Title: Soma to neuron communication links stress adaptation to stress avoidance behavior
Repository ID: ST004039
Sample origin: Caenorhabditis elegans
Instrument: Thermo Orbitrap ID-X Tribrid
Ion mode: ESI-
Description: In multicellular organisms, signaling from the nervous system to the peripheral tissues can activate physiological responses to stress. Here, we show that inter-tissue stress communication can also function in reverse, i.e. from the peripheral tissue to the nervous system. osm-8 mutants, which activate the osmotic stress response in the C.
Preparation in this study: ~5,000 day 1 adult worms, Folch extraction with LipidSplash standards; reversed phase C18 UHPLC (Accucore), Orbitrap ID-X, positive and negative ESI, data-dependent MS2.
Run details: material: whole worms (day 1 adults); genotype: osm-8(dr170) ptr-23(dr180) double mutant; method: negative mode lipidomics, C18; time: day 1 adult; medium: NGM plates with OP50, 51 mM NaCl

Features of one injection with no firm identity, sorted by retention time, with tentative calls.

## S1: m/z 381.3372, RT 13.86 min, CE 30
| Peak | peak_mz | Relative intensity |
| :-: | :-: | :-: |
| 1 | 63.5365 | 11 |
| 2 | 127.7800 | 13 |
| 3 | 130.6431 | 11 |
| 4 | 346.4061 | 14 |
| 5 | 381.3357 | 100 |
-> Tentative composition C24H45O3-. A better scan would help confirm this. The spectrum may be mixed.

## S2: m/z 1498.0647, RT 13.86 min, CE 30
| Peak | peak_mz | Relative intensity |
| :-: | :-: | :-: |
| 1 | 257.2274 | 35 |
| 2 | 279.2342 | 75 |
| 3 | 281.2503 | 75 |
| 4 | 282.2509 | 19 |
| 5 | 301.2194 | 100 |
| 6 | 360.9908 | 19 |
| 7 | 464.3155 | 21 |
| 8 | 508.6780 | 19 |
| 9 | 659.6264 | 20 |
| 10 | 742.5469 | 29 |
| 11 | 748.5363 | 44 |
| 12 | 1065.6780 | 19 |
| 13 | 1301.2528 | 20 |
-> Tentative composition C86H151N2O14P2-. This ion alone may not settle the call.

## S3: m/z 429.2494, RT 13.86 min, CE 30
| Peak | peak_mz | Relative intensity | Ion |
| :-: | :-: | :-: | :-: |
| 1 | 59.0139 | 100 | C2H3O2- |
| 2 | 118.0140 | 20 |  |
| 3 | 369.1941 | 24 |  |
| 4 | 429.2501 | 26 | C22H37O8- precursor |
-> Tentative composition C22H37O8-. A better scan would help confirm this. The spectrum may be mixed.

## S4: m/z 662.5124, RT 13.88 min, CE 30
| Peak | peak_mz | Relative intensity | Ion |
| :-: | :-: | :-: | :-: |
| 1 | 86.8661 | 9 |  |
| 2 | 110.8452 | 10 |  |
| 3 | 213.1861 | 100 | C13H25O2- |
| 4 | 215.0454 | 9 |  |
| 5 | 327.2692 | 11 | C23H35O- |
| 6 | 402.0181 | 10 |  |
| 7 | 466.3303 | 9 | C23H49NO6P- |
| 8 | 530.7170 | 10 |  |
| 9 | 662.5099 | 12 | C36H73NO7P- precursor |
-> Tentative composition C36H73NO7P-.

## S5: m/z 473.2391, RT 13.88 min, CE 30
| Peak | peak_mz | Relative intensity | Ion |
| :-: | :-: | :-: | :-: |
| 1 | 50.9213 | 16 |  |
| 2 | 57.0345 | 26 | C3H5O- |
| 3 | 59.0137 | 100 | C2H3O2- |
| 4 | 60.0899 | 17 |  |
| 5 | 61.9880 | 17 |  |
| 6 | 87.0086 | 24 | C3H3O3- |
| 7 | 97.0664 | 29 | C6H9O- |
| 8 | 165.0569 | 18 |  |
| 9 | 350.6602 | 18 |  |
-> Tentative composition C23H37O10-. A better scan would help confirm this. The spectrum may be mixed.

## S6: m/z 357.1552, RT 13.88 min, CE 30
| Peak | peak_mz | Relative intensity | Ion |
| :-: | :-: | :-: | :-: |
| 1 | 59.0138 | 100 | C2H3O2- |
| 2 | 87.0088 | 44 | C3H3O3- |
| 3 | 174.5867 | 19 |  |
| 4 | 187.4092 | 22 |  |
-> The ion is C17H25O8-. The spectrum may be mixed.

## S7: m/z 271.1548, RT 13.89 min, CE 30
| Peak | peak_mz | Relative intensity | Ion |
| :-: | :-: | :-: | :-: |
| 1 | 57.0348 | 57 | C3H5O- |
| 2 | 59.0139 | 100 | C2H3O2- |
| 3 | 73.0295 | 66 | C3H5O2- |
| 4 | 225.1869 | 54 |  |
| 5 | 271.1559 | 98 | C14H23O5- precursor |
-> Likely formula C14H24O5 ([M-H]-, ion C14H23O5-). The spectrum may be mixed.

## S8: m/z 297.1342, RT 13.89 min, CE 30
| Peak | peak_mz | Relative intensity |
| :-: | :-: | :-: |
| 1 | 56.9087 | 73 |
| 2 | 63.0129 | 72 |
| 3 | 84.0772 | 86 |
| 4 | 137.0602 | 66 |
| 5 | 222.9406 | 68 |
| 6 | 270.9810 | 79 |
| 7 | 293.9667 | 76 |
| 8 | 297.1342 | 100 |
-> Tentative composition C15H21O6-. A better scan would help confirm this. The spectrum may be mixed.

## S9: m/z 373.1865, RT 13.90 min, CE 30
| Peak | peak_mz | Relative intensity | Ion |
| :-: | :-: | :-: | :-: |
| 1 | 59.0138 | 100 | C2H3O2- |
| 2 | 63.5177 | 12 |  |
| 3 | 87.0089 | 20 | C3H3O3- |
| 4 | 97.0658 | 16 | C6H9O- |
| 5 | 164.7161 | 13 |  |
| 6 | 197.5594 | 14 |  |
| 7 | 241.3824 | 12 |  |
-> The ion is C18H29O8-.

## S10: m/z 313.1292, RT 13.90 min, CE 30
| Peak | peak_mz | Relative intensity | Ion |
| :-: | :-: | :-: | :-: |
| 1 | 55.0042 | 19 |  |
| 2 | 59.0139 | 100 | C2H3O2- |
| 3 | 87.0091 | 30 | C3H3O3- |
| 4 | 91.0221 | 30 |  |
| 5 | 128.8544 | 16 |  |
| 6 | 251.2018 | 18 |  |
-> Tentative composition C15H21O7-. A better scan would help confirm this. The spectrum may be mixed.

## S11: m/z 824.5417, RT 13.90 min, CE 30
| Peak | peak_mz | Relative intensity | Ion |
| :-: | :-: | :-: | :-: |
| 1 | 140.0123 | 2 |  |
| 2 | 281.2487 | 100 | C18H33O2- |
| 3 | 282.2524 | 6 |  |
| 4 | 460.2835 | 2 |  |
| 5 | 478.2935 | 3 |  |
| 6 | 742.5414 | 16 | C41H77NO8P- |
| 7 | 743.5378 | 2 |  |
-> Tentative composition C43H80NNaO10P-. This ion alone may not settle the call.

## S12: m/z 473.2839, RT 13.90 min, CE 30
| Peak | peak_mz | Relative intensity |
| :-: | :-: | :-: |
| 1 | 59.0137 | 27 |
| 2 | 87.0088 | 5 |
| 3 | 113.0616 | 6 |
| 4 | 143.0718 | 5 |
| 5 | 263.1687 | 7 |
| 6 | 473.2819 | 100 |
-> No annotation. The spectrum may be mixed.

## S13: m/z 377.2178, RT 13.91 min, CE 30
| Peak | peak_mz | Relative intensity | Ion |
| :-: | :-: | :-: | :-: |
| 1 | 59.0139 | 100 | C2H3O2- |
| 2 | 97.0660 | 52 | C6H9O- |
| 3 | 111.1467 | 48 |  |
| 4 | 163.1768 | 45 |  |
-> Tentative composition C18H33O8-. The spectrum may be mixed.

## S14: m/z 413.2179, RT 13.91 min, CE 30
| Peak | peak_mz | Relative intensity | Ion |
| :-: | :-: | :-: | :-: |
| 1 | 59.0138 | 100 | C2H3O2- |
| 2 | 87.0088 | 29 | C3H3O3- |
| 3 | 87.0453 | 23 | C4H7O2- |
| 4 | 150.0698 | 20 |  |
| 5 | 396.4283 | 20 |  |
-> Tentative composition C21H33O8-. The spectrum may be mixed.

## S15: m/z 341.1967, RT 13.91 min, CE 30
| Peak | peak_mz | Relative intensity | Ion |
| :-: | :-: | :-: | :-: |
| 1 | 57.0349 | 58 | C3H5O- |
| 2 | 59.0139 | 100 | C2H3O2- |
| 3 | 71.0652 | 59 |  |
| 4 | 71.0721 | 51 |  |
| 5 | 87.0087 | 52 | C3H3O3- |
| 6 | 214.0025 | 51 |  |
-> Tentative composition C18H29O6-. The spectrum may be mixed.

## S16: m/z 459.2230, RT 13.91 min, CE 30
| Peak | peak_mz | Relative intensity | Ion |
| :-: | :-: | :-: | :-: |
| 1 | 57.0346 | 25 | C3H5O- |
| 2 | 59.0138 | 100 | C2H3O2- |
| 3 | 61.9883 | 21 |  |
| 4 | 66.8958 | 19 |  |
| 5 | 87.0090 | 19 | C3H3O3- |
| 6 | 113.0603 | 38 | C6H9O2- |
| 7 | 211.8249 | 20 |  |
| 8 | 260.1725 | 17 |  |
-> The ion is C22H35O10-. A better scan would help confirm this. The spectrum may be mixed.
